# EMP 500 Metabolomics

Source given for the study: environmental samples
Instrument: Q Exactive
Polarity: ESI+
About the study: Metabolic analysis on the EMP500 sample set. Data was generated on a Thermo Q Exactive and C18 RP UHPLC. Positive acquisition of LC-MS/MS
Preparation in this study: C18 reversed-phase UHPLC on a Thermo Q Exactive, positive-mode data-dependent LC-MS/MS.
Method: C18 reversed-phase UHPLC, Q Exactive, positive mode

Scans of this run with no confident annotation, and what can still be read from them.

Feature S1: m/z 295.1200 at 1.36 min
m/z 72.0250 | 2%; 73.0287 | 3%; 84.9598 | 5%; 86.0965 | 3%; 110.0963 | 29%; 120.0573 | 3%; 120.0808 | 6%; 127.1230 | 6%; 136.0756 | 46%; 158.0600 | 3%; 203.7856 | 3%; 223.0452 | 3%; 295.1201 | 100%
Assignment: Ion formula probably C15H20ClN2O2+.
Annotated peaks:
- 73.0287 C3H5O2+
- 86.0965 C5H12N+
- 110.0963 C7H12N+
- 120.0573 C5H11ClN+
- 120.0808 C8H10N+
- 127.1230 C7H15N2+
- 136.0756 C8H10NO+
- 158.0600 C10H8NO+
- 295.1201 precursor

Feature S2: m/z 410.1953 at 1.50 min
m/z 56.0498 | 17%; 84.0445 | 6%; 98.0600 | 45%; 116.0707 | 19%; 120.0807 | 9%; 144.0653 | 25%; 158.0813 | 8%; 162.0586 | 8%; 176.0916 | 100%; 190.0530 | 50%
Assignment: By mass alone: 144.0653 C6H10NO3+, 120.0807 C8H10N+, 116.0707 C5H10NO2+, 84.0445 C4H6NO+, 56.0498 C3H6N+.

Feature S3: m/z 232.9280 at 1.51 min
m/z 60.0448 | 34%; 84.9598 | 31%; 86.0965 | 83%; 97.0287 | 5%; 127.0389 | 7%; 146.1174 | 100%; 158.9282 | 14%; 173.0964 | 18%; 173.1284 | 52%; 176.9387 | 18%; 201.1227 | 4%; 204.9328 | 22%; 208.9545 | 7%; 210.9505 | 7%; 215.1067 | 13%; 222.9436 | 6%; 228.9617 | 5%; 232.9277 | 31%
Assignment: Mass differences fit CO to 204.9328, C2H2O3 to 158.9282.

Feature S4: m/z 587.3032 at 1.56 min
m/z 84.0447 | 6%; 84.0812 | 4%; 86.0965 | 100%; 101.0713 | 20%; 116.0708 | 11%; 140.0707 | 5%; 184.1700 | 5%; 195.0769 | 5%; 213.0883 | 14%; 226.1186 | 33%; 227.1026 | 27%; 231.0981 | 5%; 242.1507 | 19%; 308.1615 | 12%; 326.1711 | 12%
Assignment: Ion formula probably C25H43N6O10+.
Possible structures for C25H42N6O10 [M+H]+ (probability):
- CC(C)CC(NC(=O)C(CCC(=O)O)NC(=O)C(NC(=O)C(N)CCC(N)=O)C(C)O)C(=O)N1CCCC1C(=O)O: 14%
- CC(C)CC(N)C(=O)N1CCCC1C(=O)NC(CCC(N)=O)C(=O)NC(C(=O)NC(CCC(=O)O)C(=O)O)C(C)O: 3%
- other: 83%
Annotated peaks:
- 84.0447 C4H6NO+
- 84.0812 C5H10N+
- 86.0965 C5H12N+
- 101.0713 C4H9N2O+
- 116.0708 C5H10NO2+
- 140.0707 C7H10NO2+
- 184.1700 C11H22NO+
- 195.0769 C9H11N2O3+
- 226.1186 C10H16N3O3+
- 242.1507 C11H20N3O3+
- 308.1615 C15H22N3O4+
- 326.1711 C15H24N3O5+

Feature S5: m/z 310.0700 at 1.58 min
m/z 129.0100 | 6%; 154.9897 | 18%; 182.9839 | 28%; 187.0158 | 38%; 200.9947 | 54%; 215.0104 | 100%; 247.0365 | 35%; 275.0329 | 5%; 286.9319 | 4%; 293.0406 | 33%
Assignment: No annotation.

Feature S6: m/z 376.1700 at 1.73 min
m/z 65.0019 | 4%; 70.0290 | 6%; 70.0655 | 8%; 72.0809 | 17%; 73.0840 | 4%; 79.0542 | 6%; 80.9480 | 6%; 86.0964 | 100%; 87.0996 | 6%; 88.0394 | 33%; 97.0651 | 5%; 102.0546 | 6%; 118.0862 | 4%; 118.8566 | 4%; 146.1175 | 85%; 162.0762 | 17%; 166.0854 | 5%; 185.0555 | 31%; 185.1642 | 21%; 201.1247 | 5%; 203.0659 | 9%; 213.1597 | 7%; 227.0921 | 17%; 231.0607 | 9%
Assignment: By mass alone: 102.0546 C4H8NO2+, 88.0394 C3H6NO2+, 86.0964 C5H12N+, 79.0542 C6H7+, 72.0809 C4H10N+, 70.0655 C4H8N+, 70.0290 C3H4NO+. Ranked ion formulas (unconfirmed): C15H26N3O8+ 0.12.

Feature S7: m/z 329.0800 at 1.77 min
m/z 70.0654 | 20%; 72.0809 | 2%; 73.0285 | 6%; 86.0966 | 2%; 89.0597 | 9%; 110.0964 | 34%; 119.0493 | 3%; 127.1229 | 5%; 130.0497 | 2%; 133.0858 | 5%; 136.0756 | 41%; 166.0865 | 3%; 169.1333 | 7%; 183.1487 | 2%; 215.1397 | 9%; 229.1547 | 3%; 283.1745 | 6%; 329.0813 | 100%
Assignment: By mass alone: 127.1229 C7H15N2+, 110.0964 C7H12N+, 89.0597 C4H9O2+, 73.0285 C3H5O2+, 70.0654 C4H8N+. Ranked ion formulas (unconfirmed): C13H17N2O6S+ 0.28.

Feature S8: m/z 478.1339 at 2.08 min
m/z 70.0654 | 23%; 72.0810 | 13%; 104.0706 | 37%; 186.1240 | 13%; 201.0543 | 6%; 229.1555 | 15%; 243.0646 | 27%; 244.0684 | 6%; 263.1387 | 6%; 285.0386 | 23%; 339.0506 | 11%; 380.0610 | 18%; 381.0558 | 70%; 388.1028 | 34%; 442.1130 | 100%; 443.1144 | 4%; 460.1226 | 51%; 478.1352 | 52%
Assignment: Mass differences fit H2O to 460.1226, 2 H2O to 442.1130. By mass alone: 104.0706 C4H10NO2+, 72.0810 C4H10N+, 70.0654 C4H8N+.

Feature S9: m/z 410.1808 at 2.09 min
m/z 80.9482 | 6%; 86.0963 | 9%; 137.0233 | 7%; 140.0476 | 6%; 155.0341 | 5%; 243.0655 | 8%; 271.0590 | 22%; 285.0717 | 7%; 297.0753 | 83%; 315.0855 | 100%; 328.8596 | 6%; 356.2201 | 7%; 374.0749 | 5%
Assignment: By mass alone: 86.0963 C5H12N+.

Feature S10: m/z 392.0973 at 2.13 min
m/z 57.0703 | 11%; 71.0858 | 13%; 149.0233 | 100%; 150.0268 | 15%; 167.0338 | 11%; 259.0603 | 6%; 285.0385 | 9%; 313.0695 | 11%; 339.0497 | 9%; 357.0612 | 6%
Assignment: By mass alone: 71.0858 C5H11+, 57.0703 C4H9+.

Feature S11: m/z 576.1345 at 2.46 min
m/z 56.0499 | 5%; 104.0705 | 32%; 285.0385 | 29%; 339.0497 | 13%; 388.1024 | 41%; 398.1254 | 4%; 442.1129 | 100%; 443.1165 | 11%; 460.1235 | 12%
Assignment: By mass alone: 104.0705 C4H10NO2+. Ranked ion formulas (unconfirmed): C26H26NO14+ 0.46.

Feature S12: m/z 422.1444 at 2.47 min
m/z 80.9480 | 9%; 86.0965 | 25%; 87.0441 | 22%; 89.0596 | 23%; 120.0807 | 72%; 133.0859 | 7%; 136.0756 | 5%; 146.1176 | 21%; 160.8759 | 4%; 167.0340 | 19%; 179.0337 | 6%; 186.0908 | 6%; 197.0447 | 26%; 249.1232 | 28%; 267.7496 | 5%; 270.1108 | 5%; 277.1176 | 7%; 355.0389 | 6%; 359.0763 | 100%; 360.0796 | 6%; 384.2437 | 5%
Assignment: By mass alone: 120.0807 C8H10N+, 89.0596 C4H9O2+, 87.0441 C4H7O2+, 86.0965 C5H12N+.

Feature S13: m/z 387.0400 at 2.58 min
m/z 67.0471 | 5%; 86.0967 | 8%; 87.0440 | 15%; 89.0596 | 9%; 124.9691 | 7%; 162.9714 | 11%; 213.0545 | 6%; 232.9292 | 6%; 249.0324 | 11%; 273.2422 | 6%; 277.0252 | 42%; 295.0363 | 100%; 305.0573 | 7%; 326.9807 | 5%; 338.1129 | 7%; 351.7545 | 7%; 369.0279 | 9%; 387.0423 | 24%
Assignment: Ion formula probably C17H17Cl2O6+. This scan alone may not settle the call.
Annotated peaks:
- 87.0440 C4H7O2+
- 89.0596 C4H9O2+
- 162.9714 C6H5Cl2O+
- 213.0545 C13H9O3+
- 249.0324 C13H10ClO3+
- 295.0363 C14H12ClO5+ (loss of C3H5ClO)
- 305.0573 C16H14ClO4+ (loss of CH3ClO2)
- 326.9807 C14H9Cl2O5+ (loss of C3H8O)
- 369.0279 C17H15Cl2O5+ (loss of H2O)
- 387.0423 precursor

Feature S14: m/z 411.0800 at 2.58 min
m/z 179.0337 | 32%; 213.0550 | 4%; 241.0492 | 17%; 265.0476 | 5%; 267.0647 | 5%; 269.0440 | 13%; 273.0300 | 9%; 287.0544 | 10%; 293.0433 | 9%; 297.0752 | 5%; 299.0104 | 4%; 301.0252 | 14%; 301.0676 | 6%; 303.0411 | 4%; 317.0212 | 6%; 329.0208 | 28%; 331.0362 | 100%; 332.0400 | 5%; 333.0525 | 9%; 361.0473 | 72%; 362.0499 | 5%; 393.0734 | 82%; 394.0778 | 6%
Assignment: Reads as metal adduct ion.

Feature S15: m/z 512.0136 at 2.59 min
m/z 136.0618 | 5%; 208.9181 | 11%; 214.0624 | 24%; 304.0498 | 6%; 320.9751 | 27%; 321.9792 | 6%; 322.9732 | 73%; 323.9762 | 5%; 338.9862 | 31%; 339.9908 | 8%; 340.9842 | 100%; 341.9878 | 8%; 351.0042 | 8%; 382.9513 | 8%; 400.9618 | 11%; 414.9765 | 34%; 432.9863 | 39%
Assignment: Reads as inorganic or metal-containing ion.

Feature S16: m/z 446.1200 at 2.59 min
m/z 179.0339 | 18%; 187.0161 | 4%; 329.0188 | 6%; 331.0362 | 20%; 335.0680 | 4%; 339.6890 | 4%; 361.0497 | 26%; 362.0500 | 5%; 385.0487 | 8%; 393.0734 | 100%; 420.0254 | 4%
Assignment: Ranked ion formulas (unconfirmed): C20H25KNO8+ 0.12.
